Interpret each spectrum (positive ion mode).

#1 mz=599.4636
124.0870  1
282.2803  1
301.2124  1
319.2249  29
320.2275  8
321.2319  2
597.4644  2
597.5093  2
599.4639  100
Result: Ion formula probably C36H64NaO5+. This ion alone may not settle the call. RT = 8.8 min.
Fragment ions: m/z 319.2249 C18H32NaO3+ | m/z 599.4639 precursor

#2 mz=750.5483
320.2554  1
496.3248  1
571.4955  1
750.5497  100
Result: Ion C41H77NNaO9+, likely [M+Na]+ of C41H77NO9; structure open. RT = 8.8 min.
Fragment ions: m/z 320.2554 C18H35NNaO2+ | m/z 496.3248 C25H47NNaO7+ | m/z 571.4955 C34H67O6+ | m/z 750.5497 precursor

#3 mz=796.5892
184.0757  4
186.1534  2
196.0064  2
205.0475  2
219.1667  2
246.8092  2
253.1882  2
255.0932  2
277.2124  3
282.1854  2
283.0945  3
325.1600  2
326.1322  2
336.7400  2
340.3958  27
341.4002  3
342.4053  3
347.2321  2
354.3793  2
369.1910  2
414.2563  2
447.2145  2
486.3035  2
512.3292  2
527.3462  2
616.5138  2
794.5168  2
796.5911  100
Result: Probably HexCer 37:1;O4, C43H83NO10, as [M+Na]+. This ion alone may not settle the call. RT = 8.6 min.
Fragment ions: m/z 184.0757 C12H10NO+ | m/z 196.0064 C2H7NNaO8+ | m/z 340.3958 C23H50N+ | m/z 486.3035 C23H45NNaO8+ | m/z 616.5138 C35H70NO7+ | m/z 796.5911 precursor

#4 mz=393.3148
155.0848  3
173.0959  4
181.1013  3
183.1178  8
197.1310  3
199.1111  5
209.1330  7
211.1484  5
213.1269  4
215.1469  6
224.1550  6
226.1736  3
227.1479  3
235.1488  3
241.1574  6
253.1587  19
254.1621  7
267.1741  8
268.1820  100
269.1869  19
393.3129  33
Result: Ion formula probably C28H41O+. This scan alone may not settle the call. RT = 9.0 min.
Fragment ions: m/z 183.1178 C14H15+ | m/z 199.1111 C14H15O+ | m/z 209.1330 C16H17+ | m/z 211.1484 C16H19+ | m/z 253.1587 C18H21O+ | m/z 267.1741 C19H23O+ | m/z 268.1820 C19H24O+• | m/z 393.3129 precursor
Possible structures for C28H40O [M+H]+ (probability): Ergosta-4,6,8(14),22-tetraen-3-one, CC(C)C(C)C=CC(C)C1CCC2=C3C=CC4=CC(=O)CCC4(C)C3CCC21C, p=0.17 | CC(C)C(C)C=CC(C)C1CCC2C3C=CC4=CC(=O)CCC4(C)C3=CCC12C, p=0.09 | 24-methylenecholesta-4,6,8(14)-trien-3-one, C=C(CCC(C)C1CCC2=C3C=CC4=CC(=O)CCC4(C)C3CCC21C)C(C)C, p=0.04 | not listed, p=0.70

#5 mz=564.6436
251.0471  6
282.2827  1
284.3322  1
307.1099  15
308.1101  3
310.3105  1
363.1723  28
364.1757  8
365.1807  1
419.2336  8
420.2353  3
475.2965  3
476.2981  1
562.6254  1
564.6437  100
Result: Ion formula probably C39H82N+. This scan alone may not settle the call. RT = 8.9 min

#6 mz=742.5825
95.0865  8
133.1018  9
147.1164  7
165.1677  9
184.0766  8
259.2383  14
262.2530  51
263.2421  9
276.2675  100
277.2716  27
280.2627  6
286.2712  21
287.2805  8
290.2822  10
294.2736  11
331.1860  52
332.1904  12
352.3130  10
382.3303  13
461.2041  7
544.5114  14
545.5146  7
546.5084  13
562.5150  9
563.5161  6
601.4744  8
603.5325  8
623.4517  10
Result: The ion is C42H80NO9+. This scan alone may not settle the call. RT = 9.0 min

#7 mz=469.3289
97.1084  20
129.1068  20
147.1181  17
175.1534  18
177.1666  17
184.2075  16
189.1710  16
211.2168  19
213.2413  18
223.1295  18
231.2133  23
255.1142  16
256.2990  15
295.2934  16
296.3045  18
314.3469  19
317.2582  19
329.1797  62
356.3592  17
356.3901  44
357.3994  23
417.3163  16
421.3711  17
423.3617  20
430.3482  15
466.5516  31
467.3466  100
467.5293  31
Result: Ion formula probably C30H45O4+. This scan alone may not settle the call. RT = 9.0 min

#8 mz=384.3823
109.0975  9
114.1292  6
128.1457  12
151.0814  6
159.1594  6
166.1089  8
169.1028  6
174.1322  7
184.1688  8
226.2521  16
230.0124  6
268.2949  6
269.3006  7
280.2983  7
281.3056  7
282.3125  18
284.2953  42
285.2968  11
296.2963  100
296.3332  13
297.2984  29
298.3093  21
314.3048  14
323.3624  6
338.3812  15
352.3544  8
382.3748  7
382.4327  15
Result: Ion formula probably C24H50NO2+. RT = 9.1 min.
Fragment ions: m/z 114.1292 C7H16N+ | m/z 284.2953 C18H38NO+ | m/z 296.2963 C19H38NO+ (C5H12O lost) | m/z 296.3332 C20H42N+ (C4H8O2 lost) | m/z 314.3048 C19H40NO2+ (C5H10 lost) | m/z 338.3812 C23H48N+ (CH2O2 lost)

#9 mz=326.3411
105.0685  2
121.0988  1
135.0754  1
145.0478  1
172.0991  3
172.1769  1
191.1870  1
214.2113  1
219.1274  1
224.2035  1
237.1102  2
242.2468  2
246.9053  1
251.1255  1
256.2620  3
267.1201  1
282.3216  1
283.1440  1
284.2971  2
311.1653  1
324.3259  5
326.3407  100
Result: Ion formula probably C21H44NO+. RT = 8.8 min

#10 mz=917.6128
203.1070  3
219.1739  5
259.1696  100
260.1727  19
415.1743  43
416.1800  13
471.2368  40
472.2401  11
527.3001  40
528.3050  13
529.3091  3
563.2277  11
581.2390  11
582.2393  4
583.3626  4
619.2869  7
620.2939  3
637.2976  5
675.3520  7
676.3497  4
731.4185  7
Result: Likely CC(C)(C)c1cc(CCC(=O)OCC(CO)(COC(=O)CCc2cc(C(C)(C)C)c(O)c(C(C)(C)C)c2)COC(=O)CCc2cc(C(C)(C)C)c(O)c(C(C)(C)C)c2)cc(C(C)(C)C)c1O (C56H84O10, [M+H]+). RT = 8.7 min.
Fragment ions: m/z 219.1739 C15H23O+ (*Cc1cc(C(C)(C)C)c(O)c(C(C)(C)C)c1) | m/z 259.1696 C17H23O2+ | m/z 415.1743 C23H27O7+ | m/z 471.2368 C27H35O7+ | m/z 527.3001 C31H43O7+ | m/z 563.2277 C32H35O9+ | m/z 581.2390 C32H37O10+ | m/z 675.3520 C40H51O9+ | m/z 731.4185 C44H59O9+
Possible structures for C56H84O10 [M+H]+ (probability): CC(C)(C)c1cc(CCC(=O)OCC(CO)(COC(=O)CCc2cc(C(C)(C)C)c(O)c(C(C)(C)C)c2)COC(=O)CCc2cc(C(C)(C)C)c(O)c(C(C)(C)C)c2)cc(C(C)(C)C)c1O, p=0.73 | not listed, p=0.27

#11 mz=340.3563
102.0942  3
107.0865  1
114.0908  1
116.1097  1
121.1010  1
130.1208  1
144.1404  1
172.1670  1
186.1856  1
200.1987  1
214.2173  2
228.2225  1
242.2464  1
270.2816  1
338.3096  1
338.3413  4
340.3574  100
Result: Ion formula probably C22H46NO+. This scan alone may not settle the call. RT = 8.9 min

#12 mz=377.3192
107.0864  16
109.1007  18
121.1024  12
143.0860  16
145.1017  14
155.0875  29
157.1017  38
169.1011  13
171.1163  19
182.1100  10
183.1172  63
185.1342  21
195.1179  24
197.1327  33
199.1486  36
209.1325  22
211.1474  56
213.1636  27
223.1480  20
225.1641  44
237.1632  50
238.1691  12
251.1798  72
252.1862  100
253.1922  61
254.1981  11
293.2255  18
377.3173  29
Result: Ion formula probably C28H41+. RT = 8.9 min.
Fragment ions: m/z 107.0864 C8H11+ | m/z 109.1007 C8H13+ | m/z 121.1024 C9H13+ | m/z 143.0860 C11H11+ | m/z 145.1017 C11H13+ | m/z 157.1017 C12H13+ | m/z 169.1011 C13H13+ | m/z 171.1163 C13H15+ | m/z 182.1100 C14H14+• | m/z 183.1172 C14H15+ | m/z 185.1342 C14H17+ | m/z 195.1179 C15H15+ | m/z 197.1327 C15H17+ | m/z 199.1486 C15H19+ | m/z 209.1325 C16H17+ | m/z 213.1636 C16H21+ | m/z 223.1480 C17H19+ | m/z 225.1641 C17H21+ | m/z 237.1632 C18H21+ | m/z 251.1798 C19H23+ | m/z 293.2255 C22H29+ (C6H12 lost) | m/z 377.3173 precursor
Possible structures (probability): CC(C)C(C)C=CC(C)C1CC=C2C3=C(CCC21C)C1(C)CCC(O)CC1=CC3 as [M+H-H2O]+, p=0.08 | CC(C)C(C)C=CC(C)C1CCC2C3=CC=C4C=CCCC4(C)C3=CCC21C as [M+H]+, p=0.07 | not listed, p=0.85

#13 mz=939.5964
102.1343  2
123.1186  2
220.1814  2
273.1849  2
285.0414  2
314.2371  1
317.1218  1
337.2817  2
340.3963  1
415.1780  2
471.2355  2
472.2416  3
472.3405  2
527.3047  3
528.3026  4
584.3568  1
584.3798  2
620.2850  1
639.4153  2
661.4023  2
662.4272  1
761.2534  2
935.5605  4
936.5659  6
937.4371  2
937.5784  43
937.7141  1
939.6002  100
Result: Ion formula probably C56H84NaO10+. This ion alone may not settle the call. RT = 8.7 min

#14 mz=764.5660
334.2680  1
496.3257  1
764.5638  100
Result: Ion C42H79NNaO9+, likely [M+Na]+ of C42H79NO9; structure open. This scan alone may not settle the call. RT = 9.0 min.
Fragment ions: m/z 334.2680 C25H34+• | m/z 764.5638 precursor

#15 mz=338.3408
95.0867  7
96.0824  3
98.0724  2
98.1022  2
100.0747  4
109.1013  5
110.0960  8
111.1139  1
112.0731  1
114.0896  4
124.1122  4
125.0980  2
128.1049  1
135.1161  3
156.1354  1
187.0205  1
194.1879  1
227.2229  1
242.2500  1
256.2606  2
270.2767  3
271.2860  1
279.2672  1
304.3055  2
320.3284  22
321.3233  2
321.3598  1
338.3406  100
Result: The ion is C22H44NO+. This scan alone may not settle the call. RT = 9.1 min

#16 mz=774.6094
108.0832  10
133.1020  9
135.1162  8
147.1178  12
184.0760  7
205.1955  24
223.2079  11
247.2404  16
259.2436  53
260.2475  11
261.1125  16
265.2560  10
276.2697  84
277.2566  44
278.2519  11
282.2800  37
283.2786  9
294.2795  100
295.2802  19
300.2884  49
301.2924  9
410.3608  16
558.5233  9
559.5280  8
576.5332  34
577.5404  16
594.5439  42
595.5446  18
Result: Probably HexCer 37:1;O4, C43H83NO10, as [M+H]+. RT = 8.6 min.
Fragment ions: m/z 133.1020 C10H13+ | m/z 135.1162 C10H15+ | m/z 147.1178 C11H15+ | m/z 184.0760 C12H10NO+ | m/z 205.1955 C15H25+ | m/z 223.2079 C15H27O+ | m/z 259.2436 C19H31+ | m/z 261.1125 C15H17O4+ | m/z 276.2697 C19H34N+ | m/z 282.2800 C18H36NO+ | m/z 294.2795 C19H36NO+ | m/z 559.5280 C34H71O5+ | m/z 576.5332 C37H70NO3+ | m/z 594.5439 C37H72NO4+

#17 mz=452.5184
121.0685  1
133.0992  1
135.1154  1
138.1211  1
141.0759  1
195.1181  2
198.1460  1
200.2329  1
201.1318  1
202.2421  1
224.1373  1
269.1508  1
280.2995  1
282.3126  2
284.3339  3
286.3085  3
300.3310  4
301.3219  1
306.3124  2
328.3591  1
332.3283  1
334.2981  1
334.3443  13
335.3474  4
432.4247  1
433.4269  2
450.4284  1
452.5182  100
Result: Ion formula probably C31H66N+. RT = 8.8 min

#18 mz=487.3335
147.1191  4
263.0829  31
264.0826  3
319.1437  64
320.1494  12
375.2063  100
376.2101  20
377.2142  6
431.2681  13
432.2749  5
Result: Ion formula probably C30H48O3P+. This scan alone may not settle the call. RT = 8.6 min

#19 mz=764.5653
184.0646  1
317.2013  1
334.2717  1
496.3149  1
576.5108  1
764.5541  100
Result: Ion C42H79NNaO9+, likely [M+Na]+ of C42H79NO9; structure open. This scan alone may not settle the call. RT = 9.0 min.
Fragment ions: m/z 317.2013 C19H27NO3+• | m/z 334.2717 C19H37NNaO2+

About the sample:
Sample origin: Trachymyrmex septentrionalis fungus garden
MS platform: maXis
Study design: Fungus garden of the leafcutter-like ant Trachymyrmex septentrionalis was deconstructed into fungus garden samples, corn flour substrate, ant trash and ants. Extracts were profiled by LC-MS/MS to map the chemistry of each component.
Sample: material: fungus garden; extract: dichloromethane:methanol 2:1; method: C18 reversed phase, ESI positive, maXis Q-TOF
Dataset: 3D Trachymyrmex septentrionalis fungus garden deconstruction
